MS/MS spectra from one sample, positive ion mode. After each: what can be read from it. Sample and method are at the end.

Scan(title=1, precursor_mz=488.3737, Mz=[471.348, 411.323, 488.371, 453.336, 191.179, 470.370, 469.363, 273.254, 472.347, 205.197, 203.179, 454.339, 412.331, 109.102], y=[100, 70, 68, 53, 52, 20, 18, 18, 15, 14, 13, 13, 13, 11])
Ion formula probably C30H50NO4+. A better scan would help confirm this. Retention time: 12.3 min.

Scan(title=2, precursor_mz=455.3494, Mz=[455.349, 437.340, 438.344, 205.194, 421.343, 419.332, 439.341, 191.179, 419.391, 109.101, 95.086, 439.356, 233.153, 189.165], y=[100, 62, 19, 16, 15, 9, 7, 7, 7, 7, 7, 6, 5, 5], ann=["precursor", "C30H45O2+ (H2O lost)", "", "C15H25+", "", "", "", "", "", "C8H13+", "", "", "", ""])
Ion formula probably C30H47O3+. Another ion of the same compound would help confirm this. Retention time: 12.3 min.

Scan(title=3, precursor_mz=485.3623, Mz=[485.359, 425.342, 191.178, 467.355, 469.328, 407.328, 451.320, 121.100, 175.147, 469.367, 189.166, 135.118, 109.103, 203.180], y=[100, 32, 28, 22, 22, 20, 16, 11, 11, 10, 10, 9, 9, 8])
Neutral losses: C2H4O2 to 425.342. Retention time: 12.3 min.

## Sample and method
Organism: Euphorbia abdelkuri
Instrument: maXis
Method: LC-MS/MS reverse phase C18, ESI positive, qTOF maXis II
Material: whole plant, pooled specimens
Extract: ethyl acetate then acetonitrile
Setting: botanical garden greenhouse
Title: Metabolomic profiles of 43 Euphorbia species
Keywords: Euphorbia, LC-MS
